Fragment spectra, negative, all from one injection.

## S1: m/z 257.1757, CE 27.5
	87.0451 [100] = C4H7O2- (loss of C10H18O2)
	257.1756 [13] = precursor
	169.1234 [7] = C10H17O2- (loss of C4H8O2)
Which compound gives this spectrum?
Likely formula C14H26O4 ([M-H]-, ion C14H25O4-).
Ranked candidates for C14H26O4 [M-H]-: 3-butanoyloxydecanoic acid, CCCCCCCC(CC(=O)O)OC(=O)CCC, p=40% | 2-(2-methylpropanoyloxy)decanoic acid, CCCCCCCCC(OC(=O)C(C)C)C(=O)O, p=8% | not listed, p=52%

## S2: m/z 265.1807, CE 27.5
	265.1806 [100] = precursor
	167.1077 [36] = C10H15O2- (loss of C6H10O)
	247.1700 [12]
	195.1024 [10] = C11H15O3- (loss of C5H10)
	59.0138 [9] = C2H3O2-
	96.9600 [5]
	203.1804 [4] = C15H23- (loss of CH2O3)
	149.0973 [2] = C10H13O- (loss of C6H12O2)
	151.1128 [2] = C10H15O- (loss of C6H10O2)
	69.0346 [2] = C4H5O- (loss of C12H20O2)
	228.1014 [2]
	177.0914 [2]
Annotation?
Likely the lipid FA 16:3;O (C16H26O3, [M-H]-).

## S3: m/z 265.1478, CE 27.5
	96.9601 [100] = HO4S- (loss of C12H24)
	265.1476 [90] = precursor
Which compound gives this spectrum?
Likely Dodecyl sulfate, CCCCCCCCCCCCOS(=O)(=O)O or a close isomer (C12H26O4S, [M-H]-). Class: Organic sulfuric acids and derivatives.
Ranked candidates for C12H26O4S [M-H]-: Dodecyl sulfate, CCCCCCCCCCCCOS(=O)(=O)O, p=79% | not listed, p=21%

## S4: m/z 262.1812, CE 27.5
	147.1180 [100] = C11H15- (loss of C5H9NO2)
	262.1811 [75] = precursor
	156.1030 [25] = C8H14NO2- (loss of C8H10)
	176.1444 [16] = C12H18N- (loss of C4H6O2)
	204.1394 [16] = C13H18NO- (loss of C3H6O)
	114.0561 [11] = C5H8NO2- (loss of C11H16)
	159.1180 [9] = C12H15- (loss of C4H9NO2)
	190.1232 [8]
	57.0345 [6] = C3H5O-
	130.0873 [6] = C6H12NO2- (loss of C10H12)
	122.0614 [5] = C7H8NO- (loss of C9H16O)
	149.1336 [5] = C11H17- (loss of C5H7NO2)
	98.0611 [4] = C5H8NO- (loss of C11H16O)
	154.0876 [4] = C8H12NO2- (loss of C8H12)
What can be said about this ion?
Likely formula C16H25NO2 ([M-H]-, ion C16H24NO2-).
Ranked candidates for C16H25NO2 [M-H]-: Hydroxy-alpha-sanshool, CC=CC=CC=CCCC=CC(=O)NCC(C)(C)O, p=31% | not listed, p=69%

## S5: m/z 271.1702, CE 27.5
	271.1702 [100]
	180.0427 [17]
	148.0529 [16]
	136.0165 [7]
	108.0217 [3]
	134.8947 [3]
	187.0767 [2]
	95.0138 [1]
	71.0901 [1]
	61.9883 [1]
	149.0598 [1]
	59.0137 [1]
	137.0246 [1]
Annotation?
Ion formula probably C18H23O2-.

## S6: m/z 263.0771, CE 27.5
	59.0138 [100] = C2H3O2-
	114.0197 [7]
What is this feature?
Ion formula probably C10H15O8-.

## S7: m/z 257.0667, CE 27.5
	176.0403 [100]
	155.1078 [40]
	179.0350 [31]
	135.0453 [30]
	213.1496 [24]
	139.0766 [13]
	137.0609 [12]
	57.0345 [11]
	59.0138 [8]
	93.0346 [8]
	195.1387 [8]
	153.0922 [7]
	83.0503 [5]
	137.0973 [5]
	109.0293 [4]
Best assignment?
Ion formula probably C11H13O7-. Some main peaks are unassigned, so the spectrum may be mixed.

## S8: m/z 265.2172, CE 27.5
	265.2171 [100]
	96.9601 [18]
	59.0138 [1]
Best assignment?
Composition C17H29O2-; not identified further.

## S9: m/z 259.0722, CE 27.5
	215.0824 [100] = C12H11N2O2- (loss of CO2)
	171.0927 [51] = C11H11N2- (loss of C2O4)
	116.0506 [48] = C8H6N- (loss of C5H5NO4)
	86.0248 [46] = C3H4NO2- (loss of C10H7NO2)
	92.0506 [45] = C6H6N- (loss of C7H5NO4)
	259.0726 [24] = precursor
	142.0663 [21] = C10H8N- (loss of C3H3NO4)
	59.0138 [12] = C2H3O2-
	169.0772 [9] = C11H9N2- (loss of C2H2O4)
	72.0091 [8] = C2H2NO2- (loss of C11H9NO2)
	217.1079 [7]
	144.0818 [6] = C10H10N- (loss of C3HNO4)
	216.0859 [5]
	111.0453 [4] = C6H7O2- (loss of C7H4N2O2)
	156.0691 [4]
	154.0669 [4] = C11H8N- (loss of C2H3NO4)
Identity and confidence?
[M-H]- of C13H12N2O4; best candidate, uncertain: O=C(O)C1Cc2c([nH]c3ccccc23)C(C(=O)O)N1.
Ranked candidates for C13H12N2O4 [M-H]-: O=C(O)C1Cc2c([nH]c3ccccc23)C(C(=O)O)N1, p=64% | not listed, p=36%

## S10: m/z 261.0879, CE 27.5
	213.0668 [100] = C12H9N2O2- (loss of CH4O2)
	261.0879 [73] = precursor
	212.0590 [11] = C12H8N2O2-•
	185.0718 [6] = C11H9N2O- (loss of C2H4O3)
	157.0770 [5] = C10H9N2- (loss of C3H4O4)
	214.0703 [5]
Which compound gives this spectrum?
Ion formula probably C13H13N2O4-.
Ranked candidates for C13H14N2O4 [M-H]-: Dichotocejpin C, CN1C(=O)C2(O)Cc3ccccc3N2C(=O)C1CO, p=26% | not listed, p=74%

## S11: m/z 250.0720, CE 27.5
	58.0298 [100] = C2H4NO- (loss of C10H8O4)
	206.0822 [75] = C11H12NO3- (loss of CO2)
	164.0716 [49] = C9H10NO2- (loss of C3H2O3)
	59.0137 [5] = C2H3O2- (loss of C10H9NO3)
What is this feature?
[M-H]- of C12H13NO5; best candidate, uncertain: n-carboxyacetyl-d-phenylalanine, O=C(O)CC(=O)NC(Cc1ccccc1)C(=O)O. Class: Carboxylic acids and derivatives.
Ranked candidates for C12H13NO5 [M-H]-: n-carboxyacetyl-d-phenylalanine, O=C(O)CC(=O)NC(Cc1ccccc1)C(=O)O, p=69% | not listed, p=31%

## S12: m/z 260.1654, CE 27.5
	84.0455 [100] = C4H6NO- (loss of C12H16O)
	260.1655 [34] = precursor
	82.0298 [11] = C4H4NO- (loss of C12H18O)
What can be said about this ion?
Ion formula probably C16H22NO2-.

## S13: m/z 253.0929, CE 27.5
	59.0138 [100] = C2H3O2- (loss of C7H14O6)
	108.0218 [40] = C6H4O2-•
	61.9883 [25]
	193.0717 [13] = C7H13O6- (loss of C2H4O2)
	135.0453 [5] = C8H7O2- (loss of CH10O6)
	71.0139 [4] = C3H3O2- (loss of C6H14O6)
	101.0245 [4] = C4H5O3- (loss of C5H12O5)
Best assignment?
Ion formula probably C9H17O8-.

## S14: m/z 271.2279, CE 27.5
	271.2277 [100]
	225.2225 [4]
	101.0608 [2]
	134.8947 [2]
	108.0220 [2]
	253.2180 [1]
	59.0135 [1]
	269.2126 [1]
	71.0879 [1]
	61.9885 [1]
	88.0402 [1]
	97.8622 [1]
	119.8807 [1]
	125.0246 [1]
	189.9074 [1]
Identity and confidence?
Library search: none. Formula: undetermined. Losses from the precursor: H2O to 253.2180, CH2O2 to 225.2225. Low-mass fragments fit 101.0608 C5H9O2-, 59.0135 C2H3O2-.

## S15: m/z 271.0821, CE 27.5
	174.0168 [100] = C6H6O6-•
	271.0827 [9] = precursor
	112.9880 [7] = C4HO4- (loss of C8H14O3)
	142.9985 [4] = C5H3O5- (loss of C7H12O2)
	59.0137 [4] = C2H3O2-
	99.0087 [4] = C4H3O3- (loss of C8H12O4)
What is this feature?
Likely formula C12H16O7 ([M-H]-, ion C12H15O7-).

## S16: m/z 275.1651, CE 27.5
	275.1651 [100] = precursor
	134.0374 [40] = C8H6O2-•
	166.0271 [24]
	116.9287 [5]
	83.0138 [3] = C4H3O2- (loss of C13H20O)
	173.0607 [2] = C11H9O2- (loss of C6H14O)
Best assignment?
Ion formula probably C17H23O3-.

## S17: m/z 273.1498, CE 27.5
	273.1495 [100] = precursor
	134.0374 [20] = C8H6O2-•
	166.0272 [14]
	116.9285 [2]
	173.0606 [2] = C11H9O2- (loss of C6H12O)
	134.8951 [1]
	193.0771 [1]
	187.0761 [1] = C12H11O2- (loss of C5H10O)
	188.0838 [1]
	136.8917 [1]
	255.1388 [1] = C17H19O2- (loss of H2O)
Which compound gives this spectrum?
Likely formula C17H22O3 ([M-H]-, ion C17H21O3-).

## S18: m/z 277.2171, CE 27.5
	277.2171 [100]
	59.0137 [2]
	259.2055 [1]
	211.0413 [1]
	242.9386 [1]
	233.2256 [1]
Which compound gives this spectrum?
Likely formula C18H30O2 ([M-H]-, ion C18H29O2-).

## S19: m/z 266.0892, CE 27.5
	134.0472 [100] = C5H4N5- deprotonated adenine
	151.0261 [7] = C5H3N4O2- (loss of C5H9NO2)
	266.0894 [7] = precursor
	107.0363 [5] = C4H3N4- (loss of C6H9NO4)
Identity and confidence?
Likely Adenosine, Nc1ncnc2c1ncn2C1OC(CO)C(O)C1O (C10H13N5O4, [M-H]-).
Ranked candidates for C10H13N5O4 [M-H]-: Adenosine, Nc1ncnc2c1ncn2C1OC(CO)C(O)C1O, p=78% | not listed, p=22%

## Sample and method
Study organism: Zanthoxylum armatum
Mass spectrometer: Q Exactive
Title: Reference metabolome of Zanthoxylum armatum, several tissues, redundant spectra removed
